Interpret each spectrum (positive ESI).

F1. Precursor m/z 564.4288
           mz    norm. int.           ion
      83.0852            68      C6H11+
      85.1009            74      C6H13+
      89.0593            66
      95.0853            45      C7H11+
      97.1008            83      C7H13+
     102.9845           276    C3H3O2S+
     111.1164            47      C8H15+
     120.9950           999    C3H5O3S+
     133.0856            64
     193.0161           191    C6H9O5S+
     211.0267           110   C6H11O6S+
     245.2258            42     C18H29+
     264.2399            46
     289.1828           106  C15H29O3S+
     361.2032            44
     379.2151            67 C18H35O6S+ (C12H27N lost)
Annotation: C30H62NO6S+; most likely C30H58O6S as [M+NH4]+. No structure assigned. Retention time: 5.7 min. Energy setting: 35.
Candidates for C30H58O6S [M+NH4]+, with the chance of each: Propanoic acid, 3,3'-sulfonylbis-, didodecyl ester, CCCCCCCCCCCCOC(=O)CCS(=O)(=O)CCC(=O)OCCCCCCCCCCCC, p=46%; something else, p=54%

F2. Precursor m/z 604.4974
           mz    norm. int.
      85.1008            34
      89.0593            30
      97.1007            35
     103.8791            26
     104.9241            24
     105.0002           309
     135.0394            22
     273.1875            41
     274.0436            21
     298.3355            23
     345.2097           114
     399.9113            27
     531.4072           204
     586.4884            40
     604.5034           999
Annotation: By mass alone: 97.1007 C7H13+, 89.0593 C4H9O2+, 85.1008 C6H13+. Retention time: 5.7 min. Energy setting: 35.

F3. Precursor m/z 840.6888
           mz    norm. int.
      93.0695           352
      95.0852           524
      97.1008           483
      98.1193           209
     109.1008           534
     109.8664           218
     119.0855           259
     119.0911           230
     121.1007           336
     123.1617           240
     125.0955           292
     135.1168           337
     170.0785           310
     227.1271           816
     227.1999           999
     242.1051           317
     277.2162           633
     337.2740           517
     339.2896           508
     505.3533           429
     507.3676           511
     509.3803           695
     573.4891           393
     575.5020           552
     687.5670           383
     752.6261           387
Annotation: By mass alone: 135.1168 C10H15+, 125.0955 C8H13O+, 121.1007 C9H13+, 119.0855 C9H11+, 109.1008 C8H13+, 97.1008 C7H13+, 95.0852 C7H11+, 93.0695 C7H9+. The spectrum may be mixed. Retention time: 5.8 min. Energy setting: 35.

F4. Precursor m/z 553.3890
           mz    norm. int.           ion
     263.1974            27 C15H28NaO2+
     313.1800           614 C15H30NaO3S+
     553.3886           999 C30H58NaO5S+ precursor
Annotation: Likely CCCCCCCCCCCCOC(=O)CCSCCC(=O)OCCCCCCC(O)CCCCC or a close isomer (C30H58O5S, [M+Na]+). Another ion of the same compound would help confirm this. Retention time: 5.7 min. Energy setting: 35.

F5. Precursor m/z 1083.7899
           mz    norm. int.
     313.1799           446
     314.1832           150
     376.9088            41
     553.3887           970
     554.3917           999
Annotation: Ion formula C60H116NaO10S2+; adduct and structure open. Another ion of the same compound would help confirm this. Some main peaks are unassigned, so the spectrum may be mixed. Retention time: 5.7 min. Energy setting: 35.

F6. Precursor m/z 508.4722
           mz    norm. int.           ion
      89.0593           145
      95.0850            49      C7H11+
     133.0856            76
     236.2368            65    C16H30N+
     250.2526            45    C17H32N+
     262.2524           999    C18H32N+
     280.2632           113   C18H34NO+
     472.4506            44 C32H58NO+ (2 H2O lost)
     490.4619           217 C32H60NO2+ (H2O lost)
     491.4295            81
Annotation: Tentatively the lipid Cer 32:2;O2 (C32H61NO3, [M+H]+). Retention time: 5.8 min. Energy setting: 35.

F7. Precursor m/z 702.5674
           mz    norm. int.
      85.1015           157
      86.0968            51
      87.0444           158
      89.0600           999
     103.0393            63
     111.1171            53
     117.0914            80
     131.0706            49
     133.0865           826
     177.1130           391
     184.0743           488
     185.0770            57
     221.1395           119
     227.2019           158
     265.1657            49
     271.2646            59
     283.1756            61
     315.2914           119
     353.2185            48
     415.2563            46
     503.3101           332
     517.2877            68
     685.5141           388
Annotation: By mass alone: 111.1171 C8H15+, 89.0600 C4H9O2+, 87.0444 C4H7O2+, 85.1015 C6H13+. Commonly read as 89.0600 (polyethylene glycol unit), though other structures fit. Retention time: 5.8 min. Energy setting: 35.

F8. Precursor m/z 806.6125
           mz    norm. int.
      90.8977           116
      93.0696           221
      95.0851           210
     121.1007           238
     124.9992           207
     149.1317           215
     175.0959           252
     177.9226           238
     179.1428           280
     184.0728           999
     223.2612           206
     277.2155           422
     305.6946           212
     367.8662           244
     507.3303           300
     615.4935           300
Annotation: By mass alone: 149.1317 C11H17+, 121.1007 C9H13+, 95.0851 C7H11+, 93.0696 C7H9+. The spectrum may be mixed. Retention time: 5.8 min. Energy setting: 35.

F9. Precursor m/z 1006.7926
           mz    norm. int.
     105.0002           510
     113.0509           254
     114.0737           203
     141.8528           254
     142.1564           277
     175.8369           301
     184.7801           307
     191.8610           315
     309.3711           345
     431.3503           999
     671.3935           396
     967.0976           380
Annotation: Best ion formula, uncertain: C52H112NO16+. Another ion of the same compound would help confirm this. Some main peaks are unassigned, so the spectrum may be mixed. Retention time: 5.7 min. Energy setting: 35.

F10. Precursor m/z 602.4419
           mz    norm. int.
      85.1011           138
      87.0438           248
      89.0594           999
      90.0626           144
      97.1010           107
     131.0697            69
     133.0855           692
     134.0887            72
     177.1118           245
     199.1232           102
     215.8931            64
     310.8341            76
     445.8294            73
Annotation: By mass alone: 133.0855 C6H13O3+, 131.0697 C6H11O3+, 97.1010 C7H13+, 89.0594 C4H9O2+, 87.0438 C4H7O2+, 85.1011 C6H13+. Commonly read as 133.0855 (polyethylene glycol unit), 89.0594 (polyethylene glycol unit), though other structures fit. The spectrum may be mixed. Retention time: 5.7 min. Energy setting: 35.

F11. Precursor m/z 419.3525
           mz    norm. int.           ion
      71.0852           143      C5H11+
      85.1009           123      C6H13+
      90.9763            45
     125.0593            66     C7H9O2+
     139.0388            54     C7H7O3+
     149.0230           419
     153.0543           999     C8H9O3+
     282.9048            41
     419.3525           574 C27H47O3+ precursor
Annotation: C27H47O3+; most likely C27H46O3 as [M+H]+. No structure assigned. The spectrum may be mixed. Retention time: 5.8 min. Energy setting: 35.
Candidates for C27H46O3 [M+H]+, with the chance of each: CCCCCCCCCCCCCCCCCCCCC1=CC(=O)C=C(OC)C1=O (in silico), p=8%; COc1c(O)cc(O)cc1CCC(C)CCCC(C)CCCC(C)CCC=C(C)C, p=4%; something else, p=88%

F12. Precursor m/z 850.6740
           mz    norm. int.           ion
      91.0540            66       C7H7+
      93.0695           125       C7H9+
      94.1013            72
      95.0851           140      C7H11+
      97.1008           169      C7H13+
     104.1434            65
     105.0698            90       C8H9+
     107.0852           168      C8H11+
     125.0960           107     C8H13O+
     133.0854           102
     135.1165           188     C10H15+
     172.9772           106
     189.1115           116    C9H17O4+
     191.9873           105
     223.2166           113
     227.1273           521   C12H19O4+
     243.2107           148     C18H27+
     259.1313           131   C16H19O3+
     261.2206           285    C18H29O+
     277.2169           130
     339.2883           126   C21H39O3+
     487.3410           339
     493.3853           159   C30H53O5+
     505.3524           982   C30H49O6+
     507.3674           417   C30H51O6+
     509.3831           878   C30H53O6+
     533.3849           153
     591.4980           133   C37H67O5+
     599.5017           498   C39H67O4+
     644.7587           134
     733.3502           115
     769.5965           999 C48H81O7+ (C2H11NO2 lost)
     779.2256           127
     782.2129           139
     787.6027           389 C48H83O8+ (C2H9NO lost)
     850.6802           160 C50H92NO9+ precursor
Annotation: Best ion formula, uncertain: C50H92NO9+. Retention time: 5.8 min. Energy setting: 35.

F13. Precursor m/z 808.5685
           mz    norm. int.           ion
      95.0852            52      C7H11+
     184.0730           999  C5H15NO4P+
     222.0886            56  C8H17NO4P+
     277.2159            57   C18H29O2+
     589.4808            45
     599.5027            59   C39H67O4+
     650.4391            51 C33H65NO9P+ (C9H18O2 lost)
     755.5798            44
Annotation: C42H83NO11P+; most likely C42H82NO11P as [M+H]+. No structure assigned. Likely class: Glycerophospholipids. The spectrum may be mixed. Retention time: 5.7 min. Energy setting: 35.
Candidates, with the chance of each: CCCCCCCCCCCCCCCC(=O)OCC(COP(=O)([O-])OCC[N+](C)(C)C)OC(=O)CCCCCCCC1OOC(CCCCCCCC)O1 as [M+H]+, p=44%; CCCCCCCCCCCCCCCC(=O)OCC(COP(=O)(O)OCC[N+](C)(C)C)OC(=O)CCCCCCCC1OOOC1CCCCCCCC as [M]+, p=5%; something else, p=51%

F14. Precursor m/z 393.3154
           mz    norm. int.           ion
      69.0696           176       C5H9+
      81.0697            25       C6H9+
      83.0853            42      C6H11+
      95.0853            22      C7H11+
     109.1008            23      C8H13+
     199.1112            22 C14H15O+ (C14H26 lost)
     209.1316            27 C16H17+ (C12H24O lost)
     211.1479            31 C16H19+ (C12H22O lost)
     224.1555            38
     241.1580            24 C17H21O+ (C11H20 lost)
     253.1581           122 C18H21O+ (C10H20 lost)
     267.1736            50 C19H23O+ (C9H18 lost)
     268.1815           552   C19H24O+•
     269.1891            34 C19H25O+ (C9H16 lost)
     393.3150           999 C28H41O+ precursor
Annotation: [M+H]+ of C28H40O; best candidate, uncertain: Ergosta-4,6,8(14),22-tetraen-3-one, CC(C)C(C)C=CC(C)C1CCC2=C3C=CC4=CC(=O)CCC4(C)C3CCC21C. Retention time: 5.7 min. Energy setting: 35.
Candidates for C28H40O [M+H]+, with the chance of each: Ergosta-4,6,8(14),22-tetraen-3-one, CC(C)C(C)C=CC(C)C1CCC2=C3C=CC4=CC(=O)CCC4(C)C3CCC21C, p=67%; something else, p=33%

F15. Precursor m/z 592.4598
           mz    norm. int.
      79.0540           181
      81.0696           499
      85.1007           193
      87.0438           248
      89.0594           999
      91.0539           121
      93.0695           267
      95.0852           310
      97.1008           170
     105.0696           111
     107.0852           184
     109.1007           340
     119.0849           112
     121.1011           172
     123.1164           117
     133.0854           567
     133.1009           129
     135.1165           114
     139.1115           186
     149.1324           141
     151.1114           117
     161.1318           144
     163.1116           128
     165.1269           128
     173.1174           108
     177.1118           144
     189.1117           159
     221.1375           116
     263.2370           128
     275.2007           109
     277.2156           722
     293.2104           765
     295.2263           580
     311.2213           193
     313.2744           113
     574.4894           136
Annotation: By mass alone: 165.1269 C11H17O+, 163.1116 C11H15O+, 161.1318 C12H17+, 151.1114 C10H15O+, 149.1324 C11H17+, 139.1115 C9H15O+, 135.1165 C10H15+, 133.1009 C10H13+, 133.0854 C6H13O3+, 123.1164 C9H15+, 121.1011 C9H13+, 119.0849 C9H11+, 109.1007 C8H13+, 107.0852 C8H11+, 105.0696 C8H9+, 97.1008 C7H13+, 95.0852 C7H11+, 93.0695 C7H9+, 91.0539 C7H7+, 89.0594 C4H9O2+, 87.0438 C4H7O2+, 85.1007 C6H13+, 81.0696 C6H9+, 79.0540 C6H7+. Commonly read as 133.0854 (polyethylene glycol unit), 89.0594 (polyethylene glycol unit), though other structures fit. The spectrum may be mixed. Retention time: 5.8 min. Energy setting: 35.

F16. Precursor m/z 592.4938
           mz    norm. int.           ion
      79.0539           215       C6H7+
      81.0696           428       C6H9+
      83.0852           179      C6H11+
      87.0437           271     C4H7O2+
      89.0594           999
      93.0696           294       C7H9+
      95.0490           116      C6H7O+
      95.0853           337      C7H11+
      97.1009           147      C7H13+
     105.0696           117       C8H9+
     107.0851           168      C8H11+
     109.1009           250      C8H13+
     119.0852           201      C9H11+
     121.1008           219      C9H13+
     123.1164           134      C9H15+
     125.0957           115     C8H13O+
     133.0855           502
     133.1008           131     C10H13+
     135.1165           169     C10H15+
     139.1113           174     C9H15O+
     147.1165           146     C11H15+
     149.1322           162     C11H17+
     151.1113           132    C10H15O+
     153.1268           127    C10H17O+
     159.1164           155     C12H15+
     177.1118           333
     177.1265           115    C12H17O+
     189.1115           148    C9H17O4+
     195.1376           190   C12H19O2+
     221.1377           171
     275.1996           191   C18H27O2+
     277.2157           748   C18H29O2+
     293.2106           999   C18H29O3+
     295.2262           562   C18H31O3+
     311.2212           358   C18H31O4+
     574.4911           153
Annotation: Best ion formula, uncertain: C36H66NO5+. This scan alone may not settle the call. The spectrum may be mixed. Retention time: 5.8 min. Energy setting: 35.

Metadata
Instrument: Obitrap ID-X Tribrid
Run type: pooled QC
Method: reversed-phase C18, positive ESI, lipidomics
This injection: material: Bone
Title: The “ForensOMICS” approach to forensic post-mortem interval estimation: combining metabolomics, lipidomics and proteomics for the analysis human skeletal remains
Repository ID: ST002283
